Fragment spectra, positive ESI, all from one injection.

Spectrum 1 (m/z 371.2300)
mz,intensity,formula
73.029,10,C3H5O2+
87.044,5,C4H7O2+
89.060,100,C4H9O2+
90.063,4,
133.086,57,
134.089,3,
177.112,13,C8H17O4+ (C8H18O5 lost)
327.201,7,C14H31O8+ (C2H4O lost)
371.227,3,precursor
Call: Tentatively Octaethylene glycol, OCCOCCOCCOCCOCCOCCOCCOCCO (C16H34O9, [M+H]+). tR 5.3 min.
Candidates for C16H34O9 [M+H]+, with the chance of each: Octaethylene glycol, OCCOCCOCCOCCOCCOCCOCCOCCO: 65%; something else: 35%

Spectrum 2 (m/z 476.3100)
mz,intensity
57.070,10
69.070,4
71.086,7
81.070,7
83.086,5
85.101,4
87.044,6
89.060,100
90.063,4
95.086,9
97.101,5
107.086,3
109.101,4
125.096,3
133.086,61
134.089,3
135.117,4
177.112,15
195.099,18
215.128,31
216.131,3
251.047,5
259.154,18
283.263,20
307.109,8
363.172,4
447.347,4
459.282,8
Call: Low-mass fragments fit 95.086 C7H11+, 89.060 C4H9O2+, 87.044 C4H7O2+, 81.070 C6H9+, 71.086 C5H11+, 57.070 C4H9+. tR 5.3 min.

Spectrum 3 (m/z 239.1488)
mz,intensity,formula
59.050,4,C3H7O+ (C7H16O5 lost)
73.029,21,C3H5O2+ (C7H18O4 lost)
89.060,100,C4H9O2+ (piece *CCOCCO)
90.063,4,
105.034,4,C7H5O+ (C3H18O5 lost)
133.086,41,
151.097,3,
163.076,6,
177.112,4,C8H17O4+ (piece *CCOCCOCCOCCO)
195.123,19,C8H19O5+ (C2H4O lost)
223.119,4,
239.148,6,precursor
Call: Likely pentaethylene glycol, OCCOCCOCCOCCOCCO (C10H22O6, [M+H]+). tR 5.4 min.
Candidates for C10H22O6 [M+H]+, with the chance of each: pentaethylene glycol, OCCOCCOCCOCCOCCO: 88%; something else: 12%

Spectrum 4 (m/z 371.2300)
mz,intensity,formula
73.029,20,C3H5O2+
87.044,5,C4H7O2+
89.060,100,C4H9O2+
90.063,4,
133.086,61,
177.112,14,C8H17O4+ (C8H18O5 lost)
327.201,15,C14H31O8+ (C2H4O lost)
355.196,3,
Call: Tentatively Octaethylene glycol, OCCOCCOCCOCCOCCOCCOCCOCCO (C16H34O9, [M+H]+). tR 5.4 min.
Candidates for C16H34O9 [M+H]+, with the chance of each: Octaethylene glycol, OCCOCCOCCOCCOCCOCCOCCOCCO: 66%; something else: 34%

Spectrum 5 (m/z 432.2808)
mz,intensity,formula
87.044,6,C4H7O2+
89.060,100,C4H9O2+ (piece *CCOCCO)
90.063,4,
119.086,5,C9H11+
133.086,65,
134.089,4,
177.112,16,C8H17O4+ (piece *CCOCCOCCOCCO)
415.254,13,C18H39O10+ (NH3 lost)
Call: Likely Nonaethylene glycol, OCCOCCOCCOCCOCCOCCOCCOCCOCCO (C18H38O10, [M+NH4]+). tR 5.5 min.
Candidates for C18H38O10 [M+NH4]+, with the chance of each: Nonaethylene glycol, OCCOCCOCCOCCOCCOCCOCCOCCOCCO: 88%; something else: 12%

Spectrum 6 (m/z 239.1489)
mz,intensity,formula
73.029,26,C3H5O2+ (C7H18O4 lost)
87.044,4,
89.060,100,C4H9O2+ (piece *CCOCCO)
90.063,3,
105.034,3,
107.070,4,
133.086,41,
151.097,3,
163.075,3,
177.112,4,C8H17O4+ (piece *CCOCCOCCOCCO)
195.123,22,C8H19O5+ (C2H4O lost)
223.118,4,C9H19O6+ (CH4 lost)
239.149,7,precursor
Call: Likely pentaethylene glycol, OCCOCCOCCOCCOCCO (C10H22O6, [M+H]+). Likely class: Organooxygen compounds. tR 5.6 min.
Candidates for C10H22O6 [M+H]+, with the chance of each: pentaethylene glycol, OCCOCCOCCOCCOCCO: 88%; something else: 12%

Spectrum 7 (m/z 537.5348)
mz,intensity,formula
143.107,6,C8H15O2+
281.295,34,C18H37N2+
282.278,100,C18H36NO+
283.282,16,
299.305,26,C18H39N2O+
300.309,4,
497.279,6,
537.535,6,precursor
Call: Tentatively N-[2-(hexadecanoylamino)ethyl]hexadecanamide, CCCCCCCCCCCCCCCC(=O)NCCNC(=O)CCCCCCCCCCCCCCC or a related isomer (C34H68N2O2, [M+H]+). Likely class: Fatty Acyls. tR 5.6 min.
Candidates for C34H68N2O2 [M+H]+, with the chance of each: N-[2-(hexadecanoylamino)ethyl]hexadecanamide, CCCCCCCCCCCCCCCC(=O)NCCNC(=O)CCCCCCCCCCCCCCC: 67%; something else: 33%

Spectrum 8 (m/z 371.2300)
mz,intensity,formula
73.029,32,C3H5O2+
87.044,7,C4H7O2+
89.060,100,C4H9O2+
133.086,64,
177.112,16,C8H17O4+ (C8H18O5 lost)
327.201,22,C14H31O8+ (C2H4O lost)
355.197,4,C15H31O9+ (CH4 lost)
Call: Tentatively Octaethylene glycol, OCCOCCOCCOCCOCCOCCOCCOCCO (C16H34O9, [M+H]+). tR 5.6 min.
Candidates for C16H34O9 [M+H]+, with the chance of each: Octaethylene glycol, OCCOCCOCCOCCOCCOCCOCCOCCO: 66%; something else: 34%

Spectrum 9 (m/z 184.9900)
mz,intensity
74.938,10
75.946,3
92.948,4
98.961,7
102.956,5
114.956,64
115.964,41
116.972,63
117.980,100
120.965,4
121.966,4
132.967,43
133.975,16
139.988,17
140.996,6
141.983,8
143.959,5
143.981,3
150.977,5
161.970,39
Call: Likely inorganic or metal-containing ion. tR 5.7 min.

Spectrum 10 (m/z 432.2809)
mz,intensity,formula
87.044,6,C4H7O2+
89.060,100,C4H9O2+ (piece *CCOCCO)
90.063,4,
119.086,9,C9H11+
133.086,62,
134.089,4,
135.081,3,
177.112,18,C8H17O4+ (piece *CCOCCOCCOCCO)
415.254,14,C18H39O10+ (NH3 lost)
416.257,3,
Call: Likely Nonaethylene glycol, OCCOCCOCCOCCOCCOCCOCCOCCOCCO (C18H38O10, [M+NH4]+). Likely class: Organooxygen compounds. tR 5.7 min.
Candidates for C18H38O10 [M+NH4]+, with the chance of each: Nonaethylene glycol, OCCOCCOCCOCCOCCOCCOCCOCCOCCO: 87%; something else: 13%

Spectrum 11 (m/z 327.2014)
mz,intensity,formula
73.029,20,C3H5O2+
87.044,6,C4H7O2+
89.060,100,C4H9O2+
133.086,55,
177.112,14,C8H17O4+ (C6H14O4 lost)
233.900,7,
235.896,5,
261.895,13,
262.895,4,
263.891,13,
283.175,23,C12H27O7+ (C2H4O lost)
285.297,3,
327.202,5,precursor
Call: Tentatively heptaethylene glycol, OCCOCCOCCOCCOCCOCCOCCO (C14H30O8, [M+H]+). Likely class: Organooxygen compounds. tR 5.7 min.
Candidates for C14H30O8 [M+H]+, with the chance of each: heptaethylene glycol, OCCOCCOCCOCCOCCOCCOCCO: 57%; something else: 43%

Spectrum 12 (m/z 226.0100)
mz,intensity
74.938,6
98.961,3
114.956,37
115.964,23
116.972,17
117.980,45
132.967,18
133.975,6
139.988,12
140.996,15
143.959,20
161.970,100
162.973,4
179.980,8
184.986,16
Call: Likely inorganic or metal-containing ion. tR 5.7 min.

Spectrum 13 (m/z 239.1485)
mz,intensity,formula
73.029,27,C3H5O2+ (C7H18O4 lost)
89.060,100,C4H9O2+ (piece *CCOCCO)
90.063,4,
107.070,5,C4H11O3+ (piece *OCCOCCO)
133.086,40,
151.097,5,C6H15O4+ (piece *OCCOCCOCCO)
177.113,4,
195.123,22,C8H19O5+ (C2H4O lost)
239.148,6,precursor
Call: Likely pentaethylene glycol, OCCOCCOCCOCCOCCO (C10H22O6, [M+H]+). Likely class: Organooxygen compounds. tR 5.7 min.
Candidates for C10H22O6 [M+H]+, with the chance of each: pentaethylene glycol, OCCOCCOCCOCCOCCO: 88%; something else: 12%

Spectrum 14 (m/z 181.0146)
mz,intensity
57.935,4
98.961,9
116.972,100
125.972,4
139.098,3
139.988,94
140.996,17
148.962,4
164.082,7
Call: Likely inorganic or metal-containing ion. tR 5.8 min.

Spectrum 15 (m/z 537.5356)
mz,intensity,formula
57.070,3,
89.060,3,
281.295,33,C18H37N2+
282.278,100,C18H36NO+
283.283,19,
299.305,23,C18H39N2O+
300.309,4,
537.534,5,precursor
Call: Tentatively N-[2-(hexadecanoylamino)ethyl]hexadecanamide, CCCCCCCCCCCCCCCC(=O)NCCNC(=O)CCCCCCCCCCCCCCC or a related isomer (C34H68N2O2, [M+H]+). Likely class: Fatty Acyls. tR 5.8 min.
Candidates for C34H68N2O2 [M+H]+, with the chance of each: N-[2-(hexadecanoylamino)ethyl]hexadecanamide, CCCCCCCCCCCCCCCC(=O)NCCNC(=O)CCCCCCCCCCCCCCC: 68%; something else: 32%

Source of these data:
Organism or sample type: Homo sapiens
MS platform: Q Exactive
Run details: time: day 6; extract: ethanol-water (9:1); material: feces; method: C18 reverse phase, positive ESI, Q Exactive
Repository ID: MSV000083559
